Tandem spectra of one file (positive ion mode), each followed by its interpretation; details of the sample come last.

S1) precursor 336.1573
83.0489 <8> C5H7O+
85.0645 <6> C5H9O+
93.0697 <5> C7H9+
95.0853 <15> C7H11+
97.0645 <5> C6H9O+
99.0438 <7> C5H7O2+
101.0594 <64> C5H9O2+
111.0803 <5> C7H11O+
121.0646 <6> C8H9O+
123.0804 <4> C8H11O+
129.0544 <66> C6H9O3+
131.0621 <14> C7H12Cl+
133.1010 <5> C10H13+
145.1009 <5> C11H13+
147.0649 <5> C6H11O4+
151.1116 <7> C10H15O+
163.1116 <6> C11H15O+
177.1272 <7> C12H17O+
187.1114 <5> C13H15O+
199.0882 <13> C11H16ClO+
205.1221 <14> C13H17O2+
213.1039 <8> C12H18ClO+
223.1327 <28> C13H19O3+
241.0989 <32> C13H18ClO2+ (C2H9NO3 lost)
259.1094 <100> C13H20ClO3+ (C2H7NO2 lost)
304.1553 <4>
318.2066 <11>
319.1305 <26> C15H24ClO5+ (NH3 lost)
-> Ion C15H27ClNO5+, likely [M+NH4]+ of C15H23ClO5; structure open. Confidence 0.78. Retention time: 496 s.

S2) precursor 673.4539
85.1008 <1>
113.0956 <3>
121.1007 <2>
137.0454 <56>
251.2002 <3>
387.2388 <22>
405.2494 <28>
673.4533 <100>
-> Small ions: 137.0454 C5H5N4O+. Tentative formulas, best first: C37H61N4O7+ (100% of fragment height). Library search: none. Retention time: 496 s.

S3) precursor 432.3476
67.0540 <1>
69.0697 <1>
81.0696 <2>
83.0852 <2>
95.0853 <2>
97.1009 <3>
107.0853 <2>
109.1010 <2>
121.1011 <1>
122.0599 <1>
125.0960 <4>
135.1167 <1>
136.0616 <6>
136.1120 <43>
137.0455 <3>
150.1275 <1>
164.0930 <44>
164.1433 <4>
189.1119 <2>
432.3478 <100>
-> Best ion formula, uncertain: C27H46NO3+. This spectrum alone may not be enough to confirm it. Retention time: 498 s.

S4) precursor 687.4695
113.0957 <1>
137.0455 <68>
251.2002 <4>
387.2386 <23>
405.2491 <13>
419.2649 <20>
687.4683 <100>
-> Small ions: 137.0455 C5H5N4O+. Tentative formulas, best first: C38H63N4O7+ (100% of fragment height). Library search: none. Retention time: 517 s.

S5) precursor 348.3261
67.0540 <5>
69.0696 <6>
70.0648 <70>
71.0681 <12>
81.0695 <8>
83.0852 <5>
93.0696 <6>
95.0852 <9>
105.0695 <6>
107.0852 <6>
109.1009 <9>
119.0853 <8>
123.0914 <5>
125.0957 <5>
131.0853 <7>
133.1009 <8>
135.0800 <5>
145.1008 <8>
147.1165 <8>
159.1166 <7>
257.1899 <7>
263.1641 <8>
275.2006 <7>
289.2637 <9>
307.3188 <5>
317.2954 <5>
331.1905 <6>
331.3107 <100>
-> Small ions: 147.1165 C11H15+, 145.1008 C11H13+, 135.0800 C9H11O+, 133.1009 C10H13+, 131.0853 C10H11+, 123.0914 C7H11N2+, 119.0853 C9H11+, 109.1009 C8H13+, 107.0852 C8H11+, 105.0695 C8H9+, 95.0852 C7H11+, 93.0696 C7H9+, 81.0695 C6H9+, 70.0648 C4H8N+, 69.0696 C5H9+. Possible markers: 70.0648 (proline immonium). No confident formula. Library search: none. Retention time: 521 s.

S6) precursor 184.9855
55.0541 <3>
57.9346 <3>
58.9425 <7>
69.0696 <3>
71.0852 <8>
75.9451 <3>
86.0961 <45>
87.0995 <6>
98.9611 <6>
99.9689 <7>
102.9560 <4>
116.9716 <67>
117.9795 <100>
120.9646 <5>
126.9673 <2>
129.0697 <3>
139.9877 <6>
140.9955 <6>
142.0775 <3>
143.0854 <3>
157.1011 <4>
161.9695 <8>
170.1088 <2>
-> Reads as inorganic or metal-containing ion. Confidence 0.80. Retention time: 500 s.

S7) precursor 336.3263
67.0542 <7> C5H7+
69.0698 <10> C5H9+
72.0806 <20> C4H10N+
81.0697 <14> C6H9+
83.0491 <4>
83.0854 <8> C6H11+
86.0963 <100> C5H12N+
87.0997 <31>
93.0698 <5> C7H9+
95.0491 <4>
95.0855 <11> C7H11+
97.1010 <6> C7H13+
107.0856 <6> C8H11+
109.0647 <8> C7H9O+
109.1012 <8> C8H13+
119.0853 <4> C9H11+
121.1011 <6> C9H13+
123.0804 <6> C8H11O+
126.1279 <4>
133.1009 <4>
196.2059 <20> C13H26N+
197.2093 <24>
210.2216 <48> C14H28N+
211.2250 <69>
287.1636 <8>
292.2996 <6> C20H38N+ (C2H4O lost)
305.1746 <5>
319.1902 <4>
-> Composition C22H42NO+; not identified further. A better scan would help confirm this. Confidence 0.92. Retention time: 520 s.

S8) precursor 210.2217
55.0541 <34> C4H7+
56.0493 <5> C3H6N+
57.0697 <2> C4H9+
67.0540 <13> C5H7+
69.0696 <26> C5H9+
70.0648 <1>
81.0696 <15> C6H9+
83.0852 <14> C6H11+
84.0805 <1>
93.0697 <1>
95.0852 <19> C7H11+
97.1009 <6> C7H13+
109.1010 <6> C8H13+
111.1166 <1>
122.1043 <1>
123.1166 <1>
149.1323 <1>
150.1357 <2>
192.1464 <2>
210.2215 <100> C14H28N+ (precursor)
-> Ion C14H28N+, likely [M+H]+ of C14H27N; structure open. Confidence 0.80. Retention time: 516 s.
Structure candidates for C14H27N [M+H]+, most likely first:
C=CCCCCCCC=CCCCCN (in silico) 0.12
other 0.88

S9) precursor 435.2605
81.0697 <2>
89.0595 <8>
95.0853 <3>
97.1010 <3>
107.0854 <2>
109.1011 <3>
125.0960 <5> C8H13O+
137.0457 <12> C5H5N4O+
138.0490 <5>
145.1221 <4>
153.0406 <100> C5H5N4O2+
153.0909 <2>
203.1278 <2>
251.2005 <10> C16H27O2+
283.2266 <2>
403.2337 <16> C21H31N4O4+ (CH4O lost)
417.2764 <4>
435.2605 <23> C22H35N4O5+ (precursor)
-> Best ion formula, uncertain: C22H35N4O5+. Confidence 0.53. Retention time: 518 s.

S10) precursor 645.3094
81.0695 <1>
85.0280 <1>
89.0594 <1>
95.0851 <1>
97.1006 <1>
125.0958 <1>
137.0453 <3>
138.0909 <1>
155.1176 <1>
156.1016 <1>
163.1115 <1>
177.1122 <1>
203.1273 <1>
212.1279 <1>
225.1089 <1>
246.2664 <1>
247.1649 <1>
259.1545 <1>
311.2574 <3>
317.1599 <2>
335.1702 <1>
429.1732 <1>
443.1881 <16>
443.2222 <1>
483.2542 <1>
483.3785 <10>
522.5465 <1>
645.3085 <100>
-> Small ions: 137.0453 C5H5N4O+, 125.0958 C8H13O+, 95.0851 C7H11+, 89.0594 C4H9O2+, 81.0695 C6H9+. No confident formula. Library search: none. Retention time: 503 s.

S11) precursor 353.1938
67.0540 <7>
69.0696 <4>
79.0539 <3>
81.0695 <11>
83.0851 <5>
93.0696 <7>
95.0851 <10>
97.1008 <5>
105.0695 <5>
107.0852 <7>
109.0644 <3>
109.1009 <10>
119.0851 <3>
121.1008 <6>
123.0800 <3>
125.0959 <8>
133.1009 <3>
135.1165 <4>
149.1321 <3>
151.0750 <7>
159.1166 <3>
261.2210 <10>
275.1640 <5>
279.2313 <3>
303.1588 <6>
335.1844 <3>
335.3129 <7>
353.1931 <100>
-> Small ions: 159.1166 C12H15+, 151.0750 C9H11O2+, 149.1321 C11H17+, 135.1165 C10H15+, 133.1009 C10H13+, 125.0959 C8H13O+, 123.0800 C8H11O+, 121.1008 C9H13+, 119.0851 C9H11+, 109.1009 C8H13+, 109.0644 C7H9O+, 107.0852 C8H11+, 105.0695 C8H9+, 97.1008 C7H13+, 95.0851 C7H11+, 93.0696 C7H9+, 83.0851 C6H11+, 81.0695 C6H9+, 79.0539 C6H7+, 69.0696 C5H9+, 67.0540 C5H7+. No confident formula. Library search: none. Retention time: 505 s.

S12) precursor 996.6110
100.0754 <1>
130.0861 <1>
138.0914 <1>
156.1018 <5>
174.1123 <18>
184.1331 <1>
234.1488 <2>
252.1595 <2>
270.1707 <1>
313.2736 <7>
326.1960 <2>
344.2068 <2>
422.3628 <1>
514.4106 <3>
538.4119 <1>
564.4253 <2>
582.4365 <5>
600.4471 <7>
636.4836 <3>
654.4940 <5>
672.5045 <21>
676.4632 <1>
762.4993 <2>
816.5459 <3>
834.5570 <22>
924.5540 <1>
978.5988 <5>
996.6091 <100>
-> Precursor loses H2O to 978.5988, C6H10O5 to 834.5570, C6H12O6 to 816.5459, C12H20O10 to 672.5045. Small ions: 174.1123 C8H16NO3+, 156.1018 C8H14NO2+, 130.0861 C6H12NO2+. No confident formula. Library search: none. Retention time: 511 s.

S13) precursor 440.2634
94.0649 <4>
103.0751 <12> C5H11O2+
104.1068 <5> C5H14NO+
160.0604 <7>
161.1171 <2>
184.0734 <6> C10H11NNaO+
187.0963 <4>
305.2088 <100> C17H30NaO3+
324.2527 <3>
384.2896 <4>
402.3002 <6>
440.2645 <72> C22H35N5NaO3+ (precursor)
-> Ion C22H35N5NaO3+, likely [M+Na]+ of C22H35N5O3; structure open. Class: Imidazopyrimidines. Another ion of the same compound would help confirm this. Confidence 0.87. Retention time: 493 s.

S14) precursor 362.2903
67.0541 <23> C5H7+
71.0853 <11> C5H11+
81.0697 <14> C6H9+
83.0853 <12> C6H11+
93.0697 <10> C7H9+
95.0853 <12> C7H11+
97.1010 <17> C7H13+
99.0802 <14> C6H11O+
107.0854 <12> C8H11+
109.1010 <51> C8H13+
119.0854 <9> C9H11+
121.1009 <7> C9H13+
125.0959 <22> C8H13O+
133.1010 <8> C10H13+
135.1167 <10> C10H15+
137.0960 <9> C9H13O+
149.1322 <9> C11H17+
151.1114 <8> C10H15O+
155.1064 <53> C9H15O2+
159.1168 <7> C12H15+
167.1303 <7>
173.1170 <100> C9H17O3+
187.1326 <62> C10H19O3+
195.1378 <10> C12H19O2+
203.1275 <26> C10H19O4+
277.2158 <40> C18H29O2+ (CH11NO3 lost)
295.2264 <7> C18H31O3+ (CH9NO2 lost)
309.2421 <15> C19H33O3+ (2 H2O + NH3 lost)
-> Ion C19H40NO5+, likely [M+NH4]+ of C19H36O5; structure open. Class: Fatty Acyls. Confidence 0.97. Retention time: 510 s.

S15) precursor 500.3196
109.1011 <1>
119.0102 <1>
157.0105 <2> C4H6NaO5+
199.0210 <2> C6H8NaO6+
295.2266 <1> C18H31O3+
324.2870 <28> C18H39NNaO2+
366.2975 <20> C20H41NNaO3+
402.2963 <1>
464.2970 <1>
482.3469 <1>
500.3185 <100> C24H47NNaO8+ (precursor)
-> Ion C24H47NNaO8+, likely [M+Na]+ of C24H47NO8; structure open. Another ion of the same compound would help confirm this. Confidence 0.90. Retention time: 501 s.

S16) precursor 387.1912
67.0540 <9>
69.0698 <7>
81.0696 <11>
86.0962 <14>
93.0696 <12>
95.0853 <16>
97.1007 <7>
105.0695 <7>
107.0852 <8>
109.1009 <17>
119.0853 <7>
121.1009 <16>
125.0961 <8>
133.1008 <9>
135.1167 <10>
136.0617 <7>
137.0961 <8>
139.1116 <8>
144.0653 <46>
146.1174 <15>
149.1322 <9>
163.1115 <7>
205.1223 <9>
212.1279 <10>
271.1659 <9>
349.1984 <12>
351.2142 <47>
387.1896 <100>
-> Precursor loses HCl to 351.2142. Small ions: 163.1115 C11H15O+, 149.1322 C11H17+, 146.1174 C7H16NO2+, 144.0653 C6H10NO3+, 139.1116 C9H15O+, 137.0961 C9H13O+, 136.0617 C5H6N5+, 135.1167 C10H15+, 133.1008 C10H13+, 125.0961 C8H13O+, 121.1009 C9H13+, 119.0853 C9H11+, 109.1009 C8H13+, 107.0852 C8H11+, 105.0695 C8H9+, 97.1007 C7H13+, 95.0853 C7H11+, 93.0696 C7H9+, 86.0962 C5H12N+, 81.0696 C6H9+, 69.0698 C5H9+, 67.0540 C5H7+. Possible markers: 86.0962 (leucine or isoleucine immonium). No confident formula. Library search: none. Retention time: 492 s.

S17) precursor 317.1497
212.1069 <3>
229.1334 <15> C14H17N2O+ (C3H4O3 lost)
243.1127 <3>
257.1283 <100> C15H17N2O2+ (C2H4O2 lost)
285.1232 <20> C16H17N2O3+ (CH4O lost)
317.1495 <11> C17H21N2O4+ (precursor)
-> Ion C17H21N2O4+, likely [M+H]+ of C17H20N2O4; structure open. Confidence 0.82. Retention time: 513 s.

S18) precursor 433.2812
127.1115 <3>
135.1166 <2>
136.0616 <17>
137.0456 <100> C5H5N4O+
279.2317 <2>
415.2703 <31> C23H35N4O3+ (H2O lost)
433.2810 <31> C23H37N4O4+ (precursor)
-> Best ion formula, uncertain: C23H37N4O4+. Confidence 0.61. Retention time: 520 s.

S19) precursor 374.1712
163.0502 <3>
227.1178 <3>
229.1333 <3>
255.1126 <11> C15H15N2O2+
269.1282 <8> C16H17N2O2+
271.1441 <4> C16H19N2O2+
272.1391 <4> C15H18N3O2+
273.1232 <4>
287.1389 <41> C16H19N2O3+ (C3H5NO2 lost)
300.1340 <100> C16H18N3O3+ (C3H6O2 lost)
314.1497 <8> C17H20N3O3+ (C2H4O2 lost)
329.1490 <5> C18H21N2O4+ (CH3NO lost)
342.1446 <72> C18H20N3O4+ (CH4O lost)
374.1699 <13> C19H24N3O5+ (precursor)
-> Ion C19H24N3O5+, likely [M+H]+ of C19H23N3O5; structure open. Confidence 0.73. Retention time: 502 s.

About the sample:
MS platform: Orbitrap Fusion Lumos
Sample metadata: method: positive mode, MS2, Orbitrap Fusion Lumos; material: algal extract
Title: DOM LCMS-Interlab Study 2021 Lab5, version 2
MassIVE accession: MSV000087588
